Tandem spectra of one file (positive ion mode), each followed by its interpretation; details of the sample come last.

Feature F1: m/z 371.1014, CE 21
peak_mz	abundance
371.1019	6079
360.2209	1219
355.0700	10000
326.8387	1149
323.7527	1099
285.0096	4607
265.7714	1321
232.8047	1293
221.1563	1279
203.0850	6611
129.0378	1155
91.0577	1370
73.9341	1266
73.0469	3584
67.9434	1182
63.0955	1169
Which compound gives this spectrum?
Reads as siloxane background ion. tR 26.1 min.

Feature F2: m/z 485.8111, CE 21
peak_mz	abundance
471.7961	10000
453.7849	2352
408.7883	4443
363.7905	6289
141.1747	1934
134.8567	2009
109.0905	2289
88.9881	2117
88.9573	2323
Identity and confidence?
Reads as inorganic or metal-containing ion. tR 26.1 min.

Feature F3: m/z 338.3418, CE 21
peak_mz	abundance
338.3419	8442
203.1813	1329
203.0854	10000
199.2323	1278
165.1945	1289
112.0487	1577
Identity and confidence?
Best ion formula, uncertain: C22H44NO+. A better scan would help confirm this. Some main peaks are unassigned, so the spectrum may be mixed. tR 26.1 min.

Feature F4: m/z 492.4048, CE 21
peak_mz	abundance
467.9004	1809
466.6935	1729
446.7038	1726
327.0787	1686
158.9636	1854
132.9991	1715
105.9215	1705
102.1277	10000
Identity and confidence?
Best ion formula, uncertain: C30H54NO4+. A better scan would help confirm this. Some main peaks are unassigned, so the spectrum may be mixed. tR 26.1 min.

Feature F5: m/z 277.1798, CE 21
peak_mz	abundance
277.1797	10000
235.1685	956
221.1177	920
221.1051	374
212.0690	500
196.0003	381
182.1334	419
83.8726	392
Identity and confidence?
Best ion formula, uncertain: C17H25O3+. tR 26.1 min.

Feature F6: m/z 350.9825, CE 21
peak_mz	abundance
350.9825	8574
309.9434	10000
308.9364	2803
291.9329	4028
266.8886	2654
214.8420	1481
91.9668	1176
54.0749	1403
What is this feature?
Reads as inorganic or metal-containing ion. tR 26.1 min.

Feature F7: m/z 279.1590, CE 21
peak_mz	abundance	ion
279.1582	1813	precursor
223.0753	1323
209.1684	1003
180.8813	1044
167.0342	1819	C8H7O4+ (loss of C8H16)
149.0233	10000	C8H5O3+ (loss of C8H18O)
104.1286	1118
80.9480	1122
57.0699	2666	C4H9+
What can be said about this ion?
Tentatively MEHP, CCCCC(CC)COC(=O)c1ccccc1C(=O)O (C16H22O4, [M+H]+). Likely class: Benzene and substituted derivatives. tR 26.1 min.
Candidates for C16H22O4 [M+H]+, with the chance of each: MEHP, CCCCC(CC)COC(=O)c1ccccc1C(=O)O (0.64); Octyl hydrogen phthalate, CCCCCCCCOC(=O)c1ccccc1C(=O)O (0.04); other (0.32)

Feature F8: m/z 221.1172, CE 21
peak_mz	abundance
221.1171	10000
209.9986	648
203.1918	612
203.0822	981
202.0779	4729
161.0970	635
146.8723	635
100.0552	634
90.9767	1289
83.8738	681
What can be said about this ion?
Best ion formula, uncertain: C13H17O3+. May be an in-source fragment. tR 26.2 min.

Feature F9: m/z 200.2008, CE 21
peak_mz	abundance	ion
200.2009	10000	precursor
187.8566	228
168.8960	211
140.1433	2559	C9H18N+ (loss of C3H8O)
112.0533	231
74.0965	424	C4H12N+ (loss of C8H14O)
51.9930	228
48.0011	235
45.0119	220
Best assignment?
Likely formula C12H25NO ([M+H]+, ion C12H26NO+). A better scan would help confirm this. tR 26.1 min.

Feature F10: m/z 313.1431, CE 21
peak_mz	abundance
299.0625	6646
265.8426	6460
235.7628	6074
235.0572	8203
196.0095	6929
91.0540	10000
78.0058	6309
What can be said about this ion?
Best ion formula, uncertain: C19H21O4+. Some main peaks are unassigned, so the spectrum may be mixed. tR 26.1 min.

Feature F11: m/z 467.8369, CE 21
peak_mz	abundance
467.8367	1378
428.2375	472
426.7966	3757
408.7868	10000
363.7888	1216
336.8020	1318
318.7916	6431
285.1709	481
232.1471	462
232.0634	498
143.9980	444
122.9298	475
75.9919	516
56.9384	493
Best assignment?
Reads as inorganic or metal-containing ion. tR 26.2 min.

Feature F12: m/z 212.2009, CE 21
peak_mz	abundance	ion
212.2009	10000	precursor
140.1434	2224	C9H18N+ (loss of C4H8O)
72.0809	529	C4H10N+ (loss of C9H16O)
58.0718	485
What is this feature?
Likely formula C13H25NO ([M+H]+, ion C13H26NO+). tR 26.1 min.

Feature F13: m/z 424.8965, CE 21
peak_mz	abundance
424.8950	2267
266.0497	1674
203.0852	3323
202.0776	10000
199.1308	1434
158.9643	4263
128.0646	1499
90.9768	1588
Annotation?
Reads as inorganic or metal-containing ion. A better scan would help confirm this. tR 26.2 min.

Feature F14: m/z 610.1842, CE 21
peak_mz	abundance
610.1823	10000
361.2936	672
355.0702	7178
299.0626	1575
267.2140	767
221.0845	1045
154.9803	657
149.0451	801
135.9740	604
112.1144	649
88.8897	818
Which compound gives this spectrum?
Reads as siloxane background ion. A better scan would help confirm this. tR 26.1 min.

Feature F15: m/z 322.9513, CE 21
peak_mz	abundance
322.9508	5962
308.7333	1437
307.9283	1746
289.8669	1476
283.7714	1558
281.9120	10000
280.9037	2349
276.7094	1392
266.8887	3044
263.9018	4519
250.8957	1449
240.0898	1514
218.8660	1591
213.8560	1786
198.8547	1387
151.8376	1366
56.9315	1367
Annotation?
Reads as inorganic or metal-containing ion. tR 26.1 min.

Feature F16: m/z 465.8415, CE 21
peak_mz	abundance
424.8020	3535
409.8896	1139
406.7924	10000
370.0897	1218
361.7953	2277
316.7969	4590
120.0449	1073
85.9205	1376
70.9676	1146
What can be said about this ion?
Reads as inorganic or metal-containing ion. tR 26.1 min.

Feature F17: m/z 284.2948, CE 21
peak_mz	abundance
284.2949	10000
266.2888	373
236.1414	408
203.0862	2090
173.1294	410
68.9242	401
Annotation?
Best ion formula, uncertain: C18H38NO+. tR 26.2 min.

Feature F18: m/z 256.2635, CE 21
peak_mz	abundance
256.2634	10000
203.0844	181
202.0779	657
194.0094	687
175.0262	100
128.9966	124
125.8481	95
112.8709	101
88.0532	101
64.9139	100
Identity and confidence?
Best ion formula, uncertain: C16H34NO+. A better scan would help confirm this. tR 26.2 min.

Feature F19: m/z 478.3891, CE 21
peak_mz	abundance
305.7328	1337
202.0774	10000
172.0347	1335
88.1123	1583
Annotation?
Best ion formula, uncertain: C29H52NO4+. A better scan would help confirm this. tR 26.2 min.

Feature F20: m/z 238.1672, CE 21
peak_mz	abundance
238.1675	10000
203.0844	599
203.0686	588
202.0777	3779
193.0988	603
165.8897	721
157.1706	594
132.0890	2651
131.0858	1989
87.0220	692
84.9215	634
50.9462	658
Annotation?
Composition C18H21+; not identified further. The selected precursor is its M+1 isotope peak. tR 26.2 min.

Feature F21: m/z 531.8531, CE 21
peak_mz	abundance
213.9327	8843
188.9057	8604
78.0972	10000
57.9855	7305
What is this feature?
Reads as inorganic or metal-containing ion. tR 26.1 min.

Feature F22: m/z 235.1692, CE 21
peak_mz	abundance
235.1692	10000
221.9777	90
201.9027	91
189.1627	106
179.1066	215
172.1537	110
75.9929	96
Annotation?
Composition C15H23O2+; not identified further. tR 26.1 min.

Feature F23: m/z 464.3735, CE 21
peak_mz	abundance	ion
374.8115	3330
300.0701	3445
74.0965	10000	C4H12N+
67.0248	2559
What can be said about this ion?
Best ion formula, uncertain: C28H50NO4+. tR 26.1 min.

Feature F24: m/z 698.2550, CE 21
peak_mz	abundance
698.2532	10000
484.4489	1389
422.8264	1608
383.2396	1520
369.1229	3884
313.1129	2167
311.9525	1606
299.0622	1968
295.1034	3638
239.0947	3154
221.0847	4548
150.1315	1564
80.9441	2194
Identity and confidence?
Reads as siloxane background ion. A better scan would help confirm this. tR 26.1 min.

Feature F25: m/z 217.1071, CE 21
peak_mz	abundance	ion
217.1063	10000	precursor
173.0811	1749	C8H13O4+ (loss of C2H4O)
155.0704	1687	C8H11O3+ (loss of C2H6O2)
117.8956	447
89.9717	520
What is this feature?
Best ion formula, uncertain: C10H17O5+. A better scan would help confirm this. tR 26.2 min.
Candidates for C10H16O5 [M+H]+, with the chance of each: CC1OC2OC(C)C3OC(C)OC3C2O1 (0.11); other (0.89)

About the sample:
Source: Homo sapiens; human cytomegalovirus
MS platform: Thermo Orbitrap Exploris 240
Treatment: HCMV infection with vehicle (water)
Strain: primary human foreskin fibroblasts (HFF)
Time: 72 hours post infection
Material: cultured primary fibroblast cells
Method: positive mode, reversed phase C18
This injection: dna synthesis inhibtor: H20 Time
Project: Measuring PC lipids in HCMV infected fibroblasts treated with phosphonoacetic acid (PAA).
